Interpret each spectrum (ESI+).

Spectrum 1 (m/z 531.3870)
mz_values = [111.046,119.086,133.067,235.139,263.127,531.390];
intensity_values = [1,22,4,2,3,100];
label = ["","C9H11+","","","","precursor"]
Result: C27H56NaO8+; most likely C27H56O8 as [M+Na]+. No structure assigned. Class: Organooxygen compounds. Another ion of the same compound would help confirm this. Retention time: 1.9 min.

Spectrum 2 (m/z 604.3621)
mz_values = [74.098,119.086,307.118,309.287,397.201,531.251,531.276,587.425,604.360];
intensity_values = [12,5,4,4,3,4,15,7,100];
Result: Low-mass fragments fit 119.086 C9H11+, 74.098 C4H12N+. Retention time: 2.7 min.

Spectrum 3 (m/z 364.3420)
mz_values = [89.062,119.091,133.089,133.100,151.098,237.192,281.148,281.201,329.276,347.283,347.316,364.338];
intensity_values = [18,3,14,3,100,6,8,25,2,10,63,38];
label = ["","","","","C6H15O4+","","","","","","C20H43O4+ (loss of NH3)",""]
Result: Tentatively 2-[2-(2-tetradecoxyethoxy)ethoxy]ethanol, CCCCCCCCCCCCCCOCCOCCOCCO or a related isomer (C20H42O4, [M+NH4]+). Class: Organooxygen compounds. Retention time: 2.7 min.
Possible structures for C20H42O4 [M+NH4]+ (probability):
- 2-[2-(2-tetradecoxyethoxy)ethoxy]ethanol, CCCCCCCCCCCCCCOCCOCCOCCO, p=0.70
- other, p=0.30

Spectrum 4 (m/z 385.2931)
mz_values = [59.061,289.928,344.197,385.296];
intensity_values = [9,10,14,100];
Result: Ion formula C20H42NaO5+; adduct and structure open. Another ion of the same compound would help confirm this. Retention time: 1.8 min.

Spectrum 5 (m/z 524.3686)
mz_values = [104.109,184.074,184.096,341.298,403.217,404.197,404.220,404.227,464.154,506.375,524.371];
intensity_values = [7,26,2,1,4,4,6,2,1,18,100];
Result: Ion formula C26H55NO7P+; adduct and structure open. Retention time: 2.4 min.

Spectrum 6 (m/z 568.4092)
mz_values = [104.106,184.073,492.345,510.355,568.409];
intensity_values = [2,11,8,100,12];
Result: Ranked ion formulas (unconfirmed): C34H54N3O4+ 0.08. Retention time: 1.9 min.

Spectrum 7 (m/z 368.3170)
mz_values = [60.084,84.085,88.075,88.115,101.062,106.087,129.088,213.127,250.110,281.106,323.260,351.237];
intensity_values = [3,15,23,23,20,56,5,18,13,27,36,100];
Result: Mass differences fit C2H7N to 323.260. Low-mass fragments fit 106.087 C4H12NO2+, 88.075 C4H10NO+. Retention time: 1.8 min.

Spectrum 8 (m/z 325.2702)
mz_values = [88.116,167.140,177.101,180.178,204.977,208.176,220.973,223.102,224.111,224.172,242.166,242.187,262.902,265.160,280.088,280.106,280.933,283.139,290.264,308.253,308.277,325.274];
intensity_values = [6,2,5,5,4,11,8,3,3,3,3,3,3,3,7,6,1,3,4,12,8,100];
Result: Ion formula C18H38NaO3+; adduct and structure open. Another ion of the same compound would help confirm this. Retention time: 2.7 min.

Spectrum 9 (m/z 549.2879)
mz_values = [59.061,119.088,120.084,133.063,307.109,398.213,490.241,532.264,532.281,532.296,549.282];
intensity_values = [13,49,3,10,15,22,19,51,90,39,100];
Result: Mass differences fit NH3 to 532.264. Low-mass fragments fit 59.061 C2H7N2+. Retention time: 1.9 min.

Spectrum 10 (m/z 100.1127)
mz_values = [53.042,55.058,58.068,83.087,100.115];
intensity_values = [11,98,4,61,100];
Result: Mass differences fit NH3 to 83.087. Low-mass fragments fit 83.087 C6H11+. Retention time: 1.9 min.

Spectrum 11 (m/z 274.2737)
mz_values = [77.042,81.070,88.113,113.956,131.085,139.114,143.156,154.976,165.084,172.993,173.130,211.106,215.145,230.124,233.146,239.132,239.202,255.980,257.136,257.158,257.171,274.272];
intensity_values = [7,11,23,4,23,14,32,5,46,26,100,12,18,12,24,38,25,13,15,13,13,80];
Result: Tentative composition C16H36NO2+. This scan alone may not settle the call. Retention time: 2.2 min.

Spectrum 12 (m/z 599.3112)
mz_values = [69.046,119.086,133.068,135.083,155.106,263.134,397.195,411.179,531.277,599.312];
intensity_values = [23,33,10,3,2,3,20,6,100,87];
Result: Low-mass fragments fit 119.086 C9H11+, 69.046 C3H5N2+. Retention time: 2.7 min.

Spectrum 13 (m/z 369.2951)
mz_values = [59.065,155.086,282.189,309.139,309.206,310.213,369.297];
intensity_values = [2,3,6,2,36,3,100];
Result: Ion formula C20H42NaO4+; adduct and structure open. Another ion of the same compound would help confirm this. Retention time: 2.7 min.

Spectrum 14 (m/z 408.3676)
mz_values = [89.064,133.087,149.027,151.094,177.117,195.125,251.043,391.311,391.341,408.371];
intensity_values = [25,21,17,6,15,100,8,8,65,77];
label = ["","","","","","C8H19O5+","","","C22H47O5+ (loss of NH3)","precursor"]
Result: Tentatively 2-[2-[2-(2-tetradecoxyethoxy)ethoxy]ethoxy]ethanol, CCCCCCCCCCCCCCOCCOCCOCCOCCO or a related isomer (C22H46O5, [M+NH4]+). Class: Organooxygen compounds. Retention time: 2.6 min.
Possible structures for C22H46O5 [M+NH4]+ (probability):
- 2-[2-[2-(2-tetradecoxyethoxy)ethoxy]ethoxy]ethanol, CCCCCCCCCCCCCCOCCOCCOCCOCCO, p=0.50
- other, p=0.50

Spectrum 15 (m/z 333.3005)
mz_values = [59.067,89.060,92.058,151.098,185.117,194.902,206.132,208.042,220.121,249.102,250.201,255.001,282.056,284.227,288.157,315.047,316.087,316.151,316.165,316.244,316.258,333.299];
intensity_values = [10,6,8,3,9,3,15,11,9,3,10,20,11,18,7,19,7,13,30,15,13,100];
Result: Tentative composition C19H41O4+. Another ion of the same compound would help confirm this. Retention time: 2.3 min.

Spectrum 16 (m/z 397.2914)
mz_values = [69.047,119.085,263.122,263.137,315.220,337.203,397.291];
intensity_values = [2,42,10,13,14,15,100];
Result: Ion formula C21H42NaO5+; adduct and structure open. Another ion of the same compound would help confirm this. Retention time: 2.5 min.

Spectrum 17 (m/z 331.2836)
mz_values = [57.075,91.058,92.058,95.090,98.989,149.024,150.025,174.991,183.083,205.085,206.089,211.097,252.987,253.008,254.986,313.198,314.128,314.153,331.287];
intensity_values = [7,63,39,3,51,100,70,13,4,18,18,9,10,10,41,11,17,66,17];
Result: Ion formula C19H39O4+; adduct and structure open. Some main peaks are unassigned, so the spectrum may be mixed. Retention time: 2.7 min.

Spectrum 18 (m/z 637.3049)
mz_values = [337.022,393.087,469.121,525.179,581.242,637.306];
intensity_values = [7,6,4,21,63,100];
label = ["","C15H23O8P2+","C21H27O8P2+","C25H35O8P2+","C29H43O8P2+ (loss of C4H8)","precursor"]
Result: Tentative composition C33H51O8P2+. Another ion of the same compound would help confirm this. Retention time: 2.5 min.

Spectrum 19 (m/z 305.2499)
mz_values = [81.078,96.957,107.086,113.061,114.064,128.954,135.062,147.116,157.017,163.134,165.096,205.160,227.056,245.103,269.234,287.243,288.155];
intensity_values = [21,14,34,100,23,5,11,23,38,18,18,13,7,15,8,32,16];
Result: Low-mass fragments fit 113.061 C6H9O2+, 107.086 C8H11+. Retention time: 2.2 min.

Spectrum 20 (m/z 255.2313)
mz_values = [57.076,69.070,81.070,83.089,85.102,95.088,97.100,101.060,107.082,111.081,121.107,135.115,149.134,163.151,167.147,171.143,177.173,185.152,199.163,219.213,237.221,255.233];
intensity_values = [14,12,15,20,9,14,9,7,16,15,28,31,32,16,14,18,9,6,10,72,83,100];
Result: Tentative composition C16H31O2+. This scan alone may not settle the call. Retention time: 2.1 min.

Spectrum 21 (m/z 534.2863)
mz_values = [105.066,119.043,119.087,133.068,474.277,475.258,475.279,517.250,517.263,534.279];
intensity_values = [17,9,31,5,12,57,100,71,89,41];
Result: Mass differences fit NH3 to 517.263. Retention time: 1.9 min.

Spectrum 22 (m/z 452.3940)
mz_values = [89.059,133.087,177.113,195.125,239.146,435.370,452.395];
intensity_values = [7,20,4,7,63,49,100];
label = ["","","","","","C24H51O6+ (loss of NH3)","precursor"]
Result: C24H54NO6+; most likely C24H50O6 as [M+NH4]+. No structure assigned. Class: Organooxygen compounds. Retention time: 2.5 min.
Possible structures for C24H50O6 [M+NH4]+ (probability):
- CCCCCCCCCCCCCCOCCOCCOCCOCCOCCO, p=0.43
- CCCCCCCCCCCCC(C)OCCOCCOCCOCCOCCO (in silico), p=0.05
- other, p=0.52

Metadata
Source: Homo sapiens
This injection: time: 7 days; method: positive ion mode; dose: 1 uM; material: white adipose tissue
Title: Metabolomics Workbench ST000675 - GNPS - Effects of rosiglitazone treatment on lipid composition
Tags: Metabolomics Workbench, ST000675, MS analysis
